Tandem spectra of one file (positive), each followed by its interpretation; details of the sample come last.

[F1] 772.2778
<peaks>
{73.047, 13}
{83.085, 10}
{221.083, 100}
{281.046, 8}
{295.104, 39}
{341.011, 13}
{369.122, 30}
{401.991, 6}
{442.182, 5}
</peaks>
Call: Reads as siloxane background ion. Elutes at 7.1 min.

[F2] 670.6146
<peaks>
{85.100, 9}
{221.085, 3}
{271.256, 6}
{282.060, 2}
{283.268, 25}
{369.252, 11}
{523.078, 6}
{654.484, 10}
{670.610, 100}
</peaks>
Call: The ion is C42H81NNaO3+. This ion alone may not settle the call. Elutes at 7.2 min.

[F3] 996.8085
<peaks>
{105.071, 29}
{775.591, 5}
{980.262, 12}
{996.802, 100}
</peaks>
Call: The ion is C65H106NO6+. This scan alone may not settle the call. Elutes at 7.8 min.

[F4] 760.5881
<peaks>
{85.102, 9} (C6H13+)
{180.903, 8}
{184.072, 100} (C5H15NO4P+)
{760.586, 19} (precursor)
</peaks>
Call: C42H83NO8P+; most likely C42H82NO8P as [M+H]+. No structure assigned. Likely class: Glycerophospholipids. Elutes at 10.9 min.

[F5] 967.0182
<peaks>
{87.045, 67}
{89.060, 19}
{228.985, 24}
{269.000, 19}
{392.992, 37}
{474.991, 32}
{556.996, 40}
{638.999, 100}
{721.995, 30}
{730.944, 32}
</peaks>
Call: Low-mass fragments fit 89.060 C4H9O2+, 87.045 C4H7O2+. No formula scored well. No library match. Elutes at 14.0 min.

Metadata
MS platform: 6560 Q-TOF LC/MS
Study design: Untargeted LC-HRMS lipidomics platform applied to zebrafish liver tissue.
This injection: run type: pooled QC
Title: Lipidomics of zebrafish liver tissues
